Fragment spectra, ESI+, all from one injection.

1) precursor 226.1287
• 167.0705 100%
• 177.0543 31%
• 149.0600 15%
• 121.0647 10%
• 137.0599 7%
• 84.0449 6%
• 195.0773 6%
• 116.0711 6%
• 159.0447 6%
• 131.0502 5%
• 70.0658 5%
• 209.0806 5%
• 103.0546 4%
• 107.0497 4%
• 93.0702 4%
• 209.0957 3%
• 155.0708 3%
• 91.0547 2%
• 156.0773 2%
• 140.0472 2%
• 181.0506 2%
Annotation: Tentative composition C8H20NO6+. This spectrum alone may not be enough to confirm it. Some main peaks are unassigned, so the spectrum may be mixed. RT 0.3 min.

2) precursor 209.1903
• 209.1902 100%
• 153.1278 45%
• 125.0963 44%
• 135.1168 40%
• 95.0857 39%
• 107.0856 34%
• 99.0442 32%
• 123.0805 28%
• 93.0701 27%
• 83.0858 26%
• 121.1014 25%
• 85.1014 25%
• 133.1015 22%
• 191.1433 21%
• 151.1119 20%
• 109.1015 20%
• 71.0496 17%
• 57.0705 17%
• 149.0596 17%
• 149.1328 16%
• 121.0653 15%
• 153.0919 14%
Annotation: The ion is C14H25O+. RT 4.5 min.
Assigned peaks: 57.0705 C4H9+; 71.0496 C4H7O+; 83.0858 C6H11+; 85.1014 C6H13+; 93.0701 C7H9+; 95.0857 C7H11+; 107.0856 C8H11+; 109.1015 C8H13+; 121.1014 C9H13+; 125.0963 C8H13O+; 135.1168 C10H15+; 149.1328 C11H17+; 151.1119 C10H15O+; 153.1278 C10H17O+; 209.1902 C14H25O+ precursor
Structure candidates for C14H26O2 [M+H-H2O]+, most likely first: 30% 2,4,7,9-Tetramethyl-5-decyne-4,7-diol, CC(C)CC(C)(O)C#CC(C)(O)CC(C)C; 70% not listed

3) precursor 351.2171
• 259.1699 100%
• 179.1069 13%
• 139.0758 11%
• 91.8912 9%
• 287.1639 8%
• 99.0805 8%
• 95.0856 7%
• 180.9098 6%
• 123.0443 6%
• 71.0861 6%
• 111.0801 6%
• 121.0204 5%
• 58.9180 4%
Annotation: Ion C20H31O5+, likely [M+H]+ of C20H30O5; structure open. RT 5.7 min.
Assigned peaks: 71.0861 C5H11+; 95.0856 C7H11+; 99.0805 C6H11O+; 111.0801 C7H11O+; 123.0443 C7H7O2+; 139.0758 C8H11O2+; 179.1069 C11H15O2+; 259.1699 C17H23O2+; 287.1639 C18H23O3+

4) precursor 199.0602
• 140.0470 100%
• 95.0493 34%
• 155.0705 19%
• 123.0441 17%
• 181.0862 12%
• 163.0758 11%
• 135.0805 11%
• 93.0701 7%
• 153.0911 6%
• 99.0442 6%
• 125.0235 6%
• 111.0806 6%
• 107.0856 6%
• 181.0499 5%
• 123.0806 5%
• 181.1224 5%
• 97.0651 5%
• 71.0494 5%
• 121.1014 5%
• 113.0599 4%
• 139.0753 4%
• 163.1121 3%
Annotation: [M+H]+ of C9H10O5, probably Syringic acid, COc1cc(C(=O)O)cc(OC)c1O. Class: Benzene and substituted derivatives. RT 2.2 min.
Assigned peaks: 71.0494 C4H7O+; 93.0701 C7H9+; 95.0493 C6H7O+; 97.0651 C6H9O+; 99.0442 C5H7O2+; 111.0806 C7H11O+; 123.0441 C7H7O2+; 125.0235 C6H5O3+; 140.0470 C7H8O3+•; 155.0705 C8H11O3+; 181.0499 C9H9O4+
Structure candidates for C9H10O5 [M+H]+, most likely first: 76% Syringic acid, COc1cc(C(=O)O)cc(OC)c1O; 24% not listed

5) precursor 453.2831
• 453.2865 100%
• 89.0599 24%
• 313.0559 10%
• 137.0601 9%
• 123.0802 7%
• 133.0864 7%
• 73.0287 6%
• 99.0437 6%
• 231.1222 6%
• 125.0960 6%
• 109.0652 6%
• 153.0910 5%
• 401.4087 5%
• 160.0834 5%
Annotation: Small ions: 137.0601 C8H9O2+, 133.0864 C6H13O3+, 125.0960 C8H13O+, 109.0652 C7H9O+, 89.0599 C4H9O2+, 73.0287 C3H5O2+. RT 3.3 min.

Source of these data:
Source: Homo sapiens
MS platform: Q Exactive
Sample: material: skin swab
Data set: Pharm vs Control Skin study
